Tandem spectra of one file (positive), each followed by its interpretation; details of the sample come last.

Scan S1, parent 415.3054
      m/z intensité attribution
 101.0598        69 C5H9O2+
 107.0856        45  C8H11+
 109.0285       717 C6H5O2+
 109.0647        47  C7H9O+
 109.1012       598  C8H13+
 111.0442        51 C6H7O2+
 111.0805        62 C7H11O+
 111.1169       126  C8H15+
 113.0598       109 C6H9O2+
 115.0754        57 C6H11O2+
 119.0856      1000  C9H11+
 120.0889       203
 121.1011        59  C9H13+
 123.0416        91
 123.0804       112 C8H11O+
 123.1169       348  C9H15+
 127.0390       673 C6H7O3+
 128.0425        41
 135.0806       135 C9H11O+
 137.0963        43 C9H13O+
 137.1325       156 C10H17+
 139.0754        39
 145.0497        89 C6H9O4+
 151.1483        67 C11H19+
 153.0910        50 C9H13O2+
 165.1638        61 C12H21+
 169.0858        72 C9H13O3+
 209.0785       155
 235.2426        60 C17H31+
 253.2527       219 C17H33O+
 255.1200        58
 271.2632        91 C17H35O2+
 312.2902        39
 397.2949       430 C23H41O5+ (loss of H2O)
 398.2971        44
 415.3023       195 C23H43O6+ precursor
Annotation: Ion formula probably C23H43O6+. Retention 7.5 min.

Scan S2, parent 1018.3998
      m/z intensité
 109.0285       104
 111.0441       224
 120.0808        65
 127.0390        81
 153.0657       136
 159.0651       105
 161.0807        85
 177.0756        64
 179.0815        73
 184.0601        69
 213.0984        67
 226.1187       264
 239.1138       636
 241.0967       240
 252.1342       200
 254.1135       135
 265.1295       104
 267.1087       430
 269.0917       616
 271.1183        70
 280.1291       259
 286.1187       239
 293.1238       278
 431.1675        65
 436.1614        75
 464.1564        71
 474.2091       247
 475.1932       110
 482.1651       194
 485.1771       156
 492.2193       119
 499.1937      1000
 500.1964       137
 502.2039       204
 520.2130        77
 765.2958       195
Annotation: By mass alone: 120.0808 C8H10N+, 109.0285 C6H5O2+. Retention 3.4 min.

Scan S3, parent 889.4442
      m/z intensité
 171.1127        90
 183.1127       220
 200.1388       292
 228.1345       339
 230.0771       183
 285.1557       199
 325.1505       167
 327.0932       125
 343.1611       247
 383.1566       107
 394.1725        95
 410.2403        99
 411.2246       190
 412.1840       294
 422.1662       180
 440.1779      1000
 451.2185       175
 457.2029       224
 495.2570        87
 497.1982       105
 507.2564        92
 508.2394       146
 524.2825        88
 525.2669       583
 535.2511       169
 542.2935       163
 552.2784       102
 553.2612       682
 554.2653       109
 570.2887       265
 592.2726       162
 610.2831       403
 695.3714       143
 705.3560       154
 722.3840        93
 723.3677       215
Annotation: No confident match or formula. Retention 3.6 min.

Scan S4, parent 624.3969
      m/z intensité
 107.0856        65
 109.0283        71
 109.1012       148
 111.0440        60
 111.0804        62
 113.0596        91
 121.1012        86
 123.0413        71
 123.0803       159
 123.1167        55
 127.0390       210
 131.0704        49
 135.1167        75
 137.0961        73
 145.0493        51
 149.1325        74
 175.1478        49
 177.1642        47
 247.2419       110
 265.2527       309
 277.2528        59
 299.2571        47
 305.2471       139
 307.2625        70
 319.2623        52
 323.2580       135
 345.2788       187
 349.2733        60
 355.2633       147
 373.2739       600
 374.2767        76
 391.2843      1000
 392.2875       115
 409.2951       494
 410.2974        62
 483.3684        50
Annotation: By mass alone: 149.1325 C11H17+, 137.0961 C9H13O+, 135.1167 C10H15+, 127.0390 C6H7O3+, 123.1167 C9H15+, 121.1012 C9H13+, 109.1012 C8H13+, 107.0856 C8H11+. Retention 7.4 min.

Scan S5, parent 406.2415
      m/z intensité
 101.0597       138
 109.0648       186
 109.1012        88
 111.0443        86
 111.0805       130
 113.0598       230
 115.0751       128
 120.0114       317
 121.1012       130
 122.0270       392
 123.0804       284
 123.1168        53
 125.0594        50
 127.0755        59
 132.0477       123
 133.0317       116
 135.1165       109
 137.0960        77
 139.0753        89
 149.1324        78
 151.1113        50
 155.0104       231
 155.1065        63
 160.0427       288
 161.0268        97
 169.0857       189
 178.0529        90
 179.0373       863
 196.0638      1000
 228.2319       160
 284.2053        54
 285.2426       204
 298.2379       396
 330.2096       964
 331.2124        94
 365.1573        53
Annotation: Ion formula probably C19H36NO8+. A better scan would help confirm this. Retention 7.1 min.

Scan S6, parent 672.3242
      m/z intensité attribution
 136.0757       909 C8H10NO+
 137.0789        38
 233.0924        72 C12H13N2O3+
 233.1132       152 C9H17N2O5+
 249.1598      1000 C14H21N2O2+
 250.1632        62
 251.1027       268 C12H15N2O4+
 277.1547       594 C15H21N2O3+
 278.1579        44
 279.0976       681 C13H15N2O5+
 280.1012        61
 297.1081        35
 299.1395        89 C17H19N2O3+
 327.1337        40
 396.1765        84 C18H26N3O7+
 440.2173        41 C24H30N3O5+
 442.1604        86 C22H24N3O7+
 555.2447        30
Annotation: Ion C33H46N5O10+, likely [M+H]+ of C33H45N5O10; structure open. Retention 3.0 min.
Ranked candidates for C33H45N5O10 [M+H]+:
CC(C)CC(NC(=O)C(N)Cc1ccc(O)cc1)C(=O)NC(CC(=O)O)C(=O)NC(C(=O)NC(Cc1ccc(O)cc1)C(=O)O)C(C)C (29%)
something else (71%)

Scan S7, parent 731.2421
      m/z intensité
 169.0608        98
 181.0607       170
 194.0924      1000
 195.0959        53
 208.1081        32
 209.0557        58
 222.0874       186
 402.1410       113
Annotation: By mass alone: 169.0608 C7H9N2O3+. Candidate ion formulas, none certain: C21H43N6O22+ 0.09. Retention 5.7 min.

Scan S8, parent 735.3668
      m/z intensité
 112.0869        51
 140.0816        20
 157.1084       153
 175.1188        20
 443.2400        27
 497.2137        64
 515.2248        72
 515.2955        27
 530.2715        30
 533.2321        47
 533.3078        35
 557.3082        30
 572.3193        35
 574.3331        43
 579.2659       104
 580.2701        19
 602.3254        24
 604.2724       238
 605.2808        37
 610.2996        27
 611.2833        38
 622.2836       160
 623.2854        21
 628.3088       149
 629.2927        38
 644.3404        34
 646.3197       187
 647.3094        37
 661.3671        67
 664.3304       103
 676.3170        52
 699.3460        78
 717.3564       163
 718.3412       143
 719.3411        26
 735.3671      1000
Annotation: Mass differences fit NH3 to 718.3412, H2O to 717.3564, 2 H2O to 699.3460, C2H2O3 to 661.3671. Candidate ion formulas, none certain: C32H55N4O15+ 0.52. Top candidate: [M+H]+ of C32H54N4O15. If C32H55N4O15+: fragments: 718.3412 C32H52N3O15+, 717.3564 C32H53N4O14+, 699.3460 C32H51N4O13+, 676.3170 C31H50NO15+, 664.3304 C29H50N3O14+, 661.3671 C30H53N4O12+, 646.3197 C29H48N3O13+, 644.3404 C30H50N3O12+, 629.2927 C29H45N2O13+, 628.3088 C29H46N3O12+, 611.2833 C29H43N2O12+, 610.2996 C29H44N3O11+, 579.2659 C26H43O14+, 574.3331 C27H48N3O10+, 572.3193 C27H46N3O10+, 557.3082 C27H45N2O10+, 533.3078 C25H45N2O10+, 530.2715 C24H40N3O10+, 515.2955 C25H43N2O9+, 515.2248 C23H35N2O11+, 497.2137 C23H33N2O10+, 443.2400 C21H35N2O8+, 175.1188 C6H15N4O2+, 157.1084 C6H13N4O+, 140.0816 C6H10N3O+, 112.0869 C5H10N3+. Retention 2.5 min.

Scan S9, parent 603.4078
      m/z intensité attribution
 109.0650         6  C7H9O+
 111.0805         7 C7H11O+
 113.0596        12 C6H9O2+
 115.0752         5 C6H11O2+
 121.1012         6  C9H13+
 123.0414         8 C5H8NaO2+
 123.0804        22 C8H11O+
 203.0525         6 C6H12NaO6+
 441.2823        33 C22H42NaO7+
 442.2842         6
 561.3583         6 C27H54NaO10+ (loss of C3H6)
 603.4071      1000 C30H60NaO10+ precursor
Annotation: Ion C30H60NaO10+, likely [M+Na]+ of C30H60O10; structure open. This ion alone may not settle the call. Retention 7.3 min.

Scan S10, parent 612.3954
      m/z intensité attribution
 109.0285       242 C6H5O2+
 109.1012       102  C8H13+
 111.1168        59  C8H15+
 123.0418       100
 123.0805        65 C8H11O+
 123.1168       123  C9H15+
 125.1324        33
 127.0390       752 C6H7O3+
 137.0572        45
 137.1325        75 C10H17+
 145.0496       265 C6H9O4+
 179.0679        36
 235.2421        80 C17H31+
 237.1096        36
 253.1045        61
 253.2527       615 C17H33O+
 254.2557        72
 271.2633       136 C17H35O2+
 397.2951      1000
 398.2984       117
 415.3055       505 C23H43O6+
 416.3091        59
Annotation: Ion C29H58NO12+, likely [M+NH4]+ of C29H54O12; structure open. Retention 7.5 min.
Ranked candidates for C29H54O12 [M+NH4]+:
CCCCCCCCCCCCCCCCC(=O)OCC1OC(OC2C(CO)OC(O)C(O)C2O)C(O)C(O)C1O (12%)
CCCCCCCCCCCCCCCCC(=O)OCC1OC(OC2(CO)OC(CO)C(O)C2O)C(O)C(O)C1O (6%)
CCCCCCCCCCCCCCCCC(=O)OCC1(OC2OC(CO)C(O)C(O)C2O)OC(CO)C(O)C1O (6%)
CCCCCCCCCCCCCCCC(=O)C(O)C1OC(CO)C(OC2OC(CO)C(O)C(O)C2O)C(O)C1O (5%)
CCCCCCCCC(CCCCCC)CC(=O)OC1OC(CO)C(OC2OC(CO)C(O)C(O)C2O)C(O)C1O (3%)
something else (68%)

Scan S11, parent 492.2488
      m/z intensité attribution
 101.0709        49 C4H9N2O+
 104.0528        91 C4H10NS+
 116.0705        37
 127.0866        54 C6H11N2O+
 129.1021        39
 133.0316        47 C5H9O2S+
 143.1179       589 C7H15N2O+
 145.0972       343 C6H13N2O2+
 150.0584       678 C5H12NO2S+
 155.0814        56 C7H11N2O2+
 171.1127       554 C8H15N2O2+
 173.0921      1000 C7H13N2O3+
 174.0955        31
 197.1281        63 C10H17N2O2+
 199.1437        31
 212.1028        40 C9H14N3O3+
 215.1389        46 C10H19N2O3+
 221.0955       288
 227.1391       128 C11H19N2O3+
 230.1140        46 C9H16N3O4+
 254.1498       933 C12H20N3O3+
 255.1526        71
 271.1760        33
 272.1605       535 C12H22N3O4+
 273.1638        44
 280.1656        89 C14H22N3O3+
 297.1923       205
 299.1707        31
 304.1319        39
 314.3805        32
 322.1427       173 C12H24N3O5S+
 325.1870       540 C15H25N4O4+
 326.1898        94
 343.1971        61 C15H27N4O5+
 361.1537        36
 474.2375        89 C20H36N5O6S+ (loss of H2O)
Annotation: Ion C20H38N5O7S+, likely [M+H]+ of C20H37N5O7S; structure open. Likely class: Carboxylic acids and derivatives. Retention 2.2 min.
Ranked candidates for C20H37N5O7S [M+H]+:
CSCCC(NC(=O)C(C)NC(=O)C(NC(=O)C(N)CCCCNC(C)=O)C(C)O)C(=O)O (in silico) (10%)
CSCCC(NC(=O)C(C)NC(=O)C(CCCCNC(C)=O)NC(=O)C(N)C(C)O)C(=O)O (in silico) (5%)
something else (85%)

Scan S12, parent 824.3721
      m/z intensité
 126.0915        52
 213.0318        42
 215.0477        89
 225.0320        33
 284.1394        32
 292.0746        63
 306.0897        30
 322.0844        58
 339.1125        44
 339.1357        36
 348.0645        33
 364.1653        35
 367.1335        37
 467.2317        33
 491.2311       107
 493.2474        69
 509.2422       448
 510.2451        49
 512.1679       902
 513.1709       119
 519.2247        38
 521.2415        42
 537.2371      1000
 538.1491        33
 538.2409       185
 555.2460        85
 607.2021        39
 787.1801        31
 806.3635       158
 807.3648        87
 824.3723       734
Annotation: Mass differences fit H2O to 806.3635. By mass alone: 126.0915 C7H12NO+. Retention 4.7 min.

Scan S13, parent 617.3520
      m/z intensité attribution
 101.0597         5 C5H9O2+
 107.0854         5  C8H11+
 109.0649         6  C7H9O+
 113.0597        12 C6H9O2+
 123.0417         9 C5H8NaO2+
 123.0806        20 C8H11O+
 137.0574        10 C6H10NaO2+
 137.0958         8 C9H13O+
 197.0786         7 C8H14NaO4+
 203.0524        23 C6H12NaO6+
 204.0867         6
 437.2870         8 C23H42NaO6+
 455.2979       110 C23H44NaO7+
 456.3017        18
 617.3512      1000 C29H54NaO12+ precursor
Annotation: Ion formula probably C29H54NaO12+. Retention 7.5 min.
Ranked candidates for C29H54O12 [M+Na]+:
CCCCCCCCCCCCCCCCC(=O)OCC1OC(OC2(CO)OC(CO)C(O)C2O)C(O)C(O)C1O (17%)
CCCCCCCCCCCCCCCCC(=O)OCC1(OC2OC(CO)C(O)C(O)C2O)OC(CO)C(O)C1O (4%)
something else (79%)

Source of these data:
Organism: Streptomyces sp.
MS platform: Q Exactive
Medium: ISP-2 agar
Material: culture extract
Method: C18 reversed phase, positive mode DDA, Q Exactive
Extract: methanol
Time: 14 days
Data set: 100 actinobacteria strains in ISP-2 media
